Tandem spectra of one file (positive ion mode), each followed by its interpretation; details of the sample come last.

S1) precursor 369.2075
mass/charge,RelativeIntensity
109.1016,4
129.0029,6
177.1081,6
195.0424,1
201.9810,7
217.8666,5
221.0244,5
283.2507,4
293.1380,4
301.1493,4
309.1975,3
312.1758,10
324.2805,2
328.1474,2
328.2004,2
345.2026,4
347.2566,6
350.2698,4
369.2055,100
Best ion formula, uncertain: C18H34NaO4S+. Another ion of the same compound would help confirm this. Retention time: 6.5 min.

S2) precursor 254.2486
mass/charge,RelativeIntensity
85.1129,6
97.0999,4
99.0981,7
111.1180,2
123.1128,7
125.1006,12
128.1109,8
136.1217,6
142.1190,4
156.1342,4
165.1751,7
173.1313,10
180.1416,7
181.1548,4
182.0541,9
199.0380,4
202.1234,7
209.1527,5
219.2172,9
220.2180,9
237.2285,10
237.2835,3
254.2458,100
The ion is C16H32NO+. A better scan would help confirm this. Retention time: 6.6 min.

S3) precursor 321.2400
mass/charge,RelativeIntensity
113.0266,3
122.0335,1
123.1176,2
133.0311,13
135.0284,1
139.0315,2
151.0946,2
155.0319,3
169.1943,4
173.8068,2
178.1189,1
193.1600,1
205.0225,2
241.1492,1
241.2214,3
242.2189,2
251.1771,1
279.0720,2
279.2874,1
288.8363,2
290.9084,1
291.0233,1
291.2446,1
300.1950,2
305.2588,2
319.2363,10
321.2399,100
The ion is C18H34NaO3+. Another ion of the same compound would help confirm this. Retention time: 6.6 min.

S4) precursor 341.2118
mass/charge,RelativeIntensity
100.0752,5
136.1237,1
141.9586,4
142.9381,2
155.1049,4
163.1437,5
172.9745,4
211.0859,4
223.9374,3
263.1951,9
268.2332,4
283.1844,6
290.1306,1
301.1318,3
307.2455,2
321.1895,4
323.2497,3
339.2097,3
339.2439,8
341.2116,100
Best ion formula, uncertain: C22H29O3+. A better scan would help confirm this. Retention time: 6.6 min.

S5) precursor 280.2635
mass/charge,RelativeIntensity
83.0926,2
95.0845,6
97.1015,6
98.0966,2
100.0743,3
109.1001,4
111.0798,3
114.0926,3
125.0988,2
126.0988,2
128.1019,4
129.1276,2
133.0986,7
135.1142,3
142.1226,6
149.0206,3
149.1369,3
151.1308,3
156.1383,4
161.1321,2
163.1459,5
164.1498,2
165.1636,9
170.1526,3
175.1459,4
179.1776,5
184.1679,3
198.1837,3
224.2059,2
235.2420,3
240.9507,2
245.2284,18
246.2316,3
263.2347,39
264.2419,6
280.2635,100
The ion is C18H34NO+. A better scan would help confirm this. Retention time: 6.8 min.

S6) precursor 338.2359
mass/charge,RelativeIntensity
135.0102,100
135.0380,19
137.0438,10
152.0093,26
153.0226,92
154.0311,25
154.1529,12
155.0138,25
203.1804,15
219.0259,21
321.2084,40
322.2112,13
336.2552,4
Best ion formula, uncertain: C16H36NO4S+. A better scan would help confirm this. (p = 0.79). Retention time: 6.8 min.
Peak assignments: 135.0102 C4H7O3S+ | 153.0226 C4H9O4S+ | 203.1804 C15H23+ | 321.2084 C16H33O4S+ (NH3 lost)

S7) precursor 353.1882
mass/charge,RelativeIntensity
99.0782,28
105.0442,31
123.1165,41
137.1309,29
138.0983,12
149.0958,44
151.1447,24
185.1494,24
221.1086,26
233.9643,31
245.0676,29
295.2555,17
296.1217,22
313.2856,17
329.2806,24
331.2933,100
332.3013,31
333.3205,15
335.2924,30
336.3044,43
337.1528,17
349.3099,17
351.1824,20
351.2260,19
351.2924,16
Best ion formula, uncertain: C21H25N2O3+. A better scan would help confirm this. Much of the strong signal is not assigned to this ion. Retention time: 6.8 min.

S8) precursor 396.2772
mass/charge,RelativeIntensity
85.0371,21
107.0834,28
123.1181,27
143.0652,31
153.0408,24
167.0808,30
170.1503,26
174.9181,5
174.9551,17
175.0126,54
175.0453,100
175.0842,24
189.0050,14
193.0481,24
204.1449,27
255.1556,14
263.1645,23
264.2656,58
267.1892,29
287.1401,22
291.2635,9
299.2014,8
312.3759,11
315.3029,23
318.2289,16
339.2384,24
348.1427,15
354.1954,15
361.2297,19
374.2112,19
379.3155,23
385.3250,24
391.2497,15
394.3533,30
Best ion formula, uncertain: C22H38NO5+. A better scan would help confirm this. Much of the strong signal is not assigned to this ion. Retention time: 6.8 min.

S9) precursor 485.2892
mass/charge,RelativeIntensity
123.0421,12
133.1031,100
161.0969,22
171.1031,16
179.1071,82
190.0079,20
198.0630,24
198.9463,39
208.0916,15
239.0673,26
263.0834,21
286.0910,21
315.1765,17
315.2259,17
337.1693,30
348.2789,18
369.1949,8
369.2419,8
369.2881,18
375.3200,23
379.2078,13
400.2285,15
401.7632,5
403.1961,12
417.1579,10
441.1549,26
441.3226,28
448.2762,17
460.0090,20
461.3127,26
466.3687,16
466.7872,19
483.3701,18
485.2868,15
Best ion formula, uncertain: C29H41O6+. A better scan would help confirm this. Much of the strong signal is not assigned to this ion. Retention time: 6.8 min.

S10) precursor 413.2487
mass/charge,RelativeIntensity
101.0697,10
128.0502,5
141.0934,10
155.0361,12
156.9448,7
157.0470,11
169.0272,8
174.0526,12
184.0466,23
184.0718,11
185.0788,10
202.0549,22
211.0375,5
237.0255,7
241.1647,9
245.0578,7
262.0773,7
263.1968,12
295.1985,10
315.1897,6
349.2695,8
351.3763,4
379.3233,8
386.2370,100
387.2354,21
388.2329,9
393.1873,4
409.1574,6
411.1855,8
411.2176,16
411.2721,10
Mass differences fit HCN to 386.2370. By mass alone: 128.0502 C9H6N+, 101.0697 C4H9N2O+. Retention time: 6.9 min.

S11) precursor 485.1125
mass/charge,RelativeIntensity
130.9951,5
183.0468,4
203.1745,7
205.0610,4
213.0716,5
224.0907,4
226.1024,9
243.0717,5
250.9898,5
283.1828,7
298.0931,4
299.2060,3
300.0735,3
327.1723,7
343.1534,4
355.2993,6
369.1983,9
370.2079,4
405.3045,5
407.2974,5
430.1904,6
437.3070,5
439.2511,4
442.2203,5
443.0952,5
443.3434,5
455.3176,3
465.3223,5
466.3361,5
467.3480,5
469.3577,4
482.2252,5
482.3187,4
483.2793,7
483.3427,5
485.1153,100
Best ion formula, uncertain: C23H21F3N2NaO3S+. Another ion of the same compound would help confirm this. Retention time: 6.9 min.

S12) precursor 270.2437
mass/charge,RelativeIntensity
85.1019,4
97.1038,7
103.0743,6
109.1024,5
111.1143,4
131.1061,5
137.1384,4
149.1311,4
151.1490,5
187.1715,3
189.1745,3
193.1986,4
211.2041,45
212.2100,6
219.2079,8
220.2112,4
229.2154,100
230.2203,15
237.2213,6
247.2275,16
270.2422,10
Best ion formula, uncertain: C16H32NO2+. (p = 0.84). Retention time: 6.9 min.
Peak assignments: 85.1019 C6H13+ | 103.0743 C5H11O2+ | 131.1061 C7H15O2+ | 151.1490 C11H19+ | 211.2041 C14H27O+ (C2H5NO lost) | 229.2154 C14H29O2+ (C2H3N lost) | 270.2422 C16H32NO2+ (precursor)

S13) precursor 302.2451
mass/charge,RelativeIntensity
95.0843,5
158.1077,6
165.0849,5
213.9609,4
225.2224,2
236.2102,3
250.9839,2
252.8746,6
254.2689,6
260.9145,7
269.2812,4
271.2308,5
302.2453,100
Best ion formula, uncertain: C18H33NNaO+. Another ion of the same compound would help confirm this. Retention time: 6.9 min.

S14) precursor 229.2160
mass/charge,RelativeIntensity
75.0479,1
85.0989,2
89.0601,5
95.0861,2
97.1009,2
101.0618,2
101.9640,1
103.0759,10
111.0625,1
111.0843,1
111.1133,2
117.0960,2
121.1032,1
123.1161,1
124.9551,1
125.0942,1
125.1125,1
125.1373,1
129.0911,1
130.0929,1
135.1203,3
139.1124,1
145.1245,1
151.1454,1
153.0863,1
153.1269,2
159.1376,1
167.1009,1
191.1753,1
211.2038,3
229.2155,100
A weak lead: FA 13:0 methyl ester, C14H28O2, [M+H]+. Retention time: 6.9 min.

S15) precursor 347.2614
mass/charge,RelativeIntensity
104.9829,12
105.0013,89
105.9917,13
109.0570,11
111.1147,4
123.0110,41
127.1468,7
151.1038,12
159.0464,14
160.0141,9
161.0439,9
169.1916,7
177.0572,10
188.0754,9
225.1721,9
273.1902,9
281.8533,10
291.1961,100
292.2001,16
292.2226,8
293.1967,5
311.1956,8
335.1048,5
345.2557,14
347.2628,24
Best ion formula, uncertain: C19H39O3S+. A better scan would help confirm this. Retention time: 7.0 min.

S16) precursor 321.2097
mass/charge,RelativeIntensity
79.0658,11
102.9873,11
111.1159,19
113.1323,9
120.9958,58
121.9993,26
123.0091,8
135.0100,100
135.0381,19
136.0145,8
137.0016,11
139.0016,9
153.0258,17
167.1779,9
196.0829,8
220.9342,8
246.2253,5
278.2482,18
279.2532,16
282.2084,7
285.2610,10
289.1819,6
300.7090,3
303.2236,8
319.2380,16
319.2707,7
Ion C16H33O4S+, likely [M+H]+ of C16H32O4S; structure open. A better scan would help confirm this. (p = 0.88). Retention time: 7.1 min.
Peak assignments: 111.1159 C8H15+ | 113.1323 C8H17+ | 120.9958 C3H5O3S+ | 135.0100 C4H7O3S+ | 289.1819 C15H29O3S+ (CH4O lost)

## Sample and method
Organism or sample type: Homo sapiens
Mass spectrometer: maXis
Study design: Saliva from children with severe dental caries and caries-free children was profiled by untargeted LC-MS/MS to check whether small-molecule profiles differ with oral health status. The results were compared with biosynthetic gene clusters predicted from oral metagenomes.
Method: C18 reverse phase, ESI positive, maXis
Dentition stage: Mixed
Material: saliva
Extract: methanol-water (4:1)
Clinical group: severe dental caries
Dataset: Children Saliva
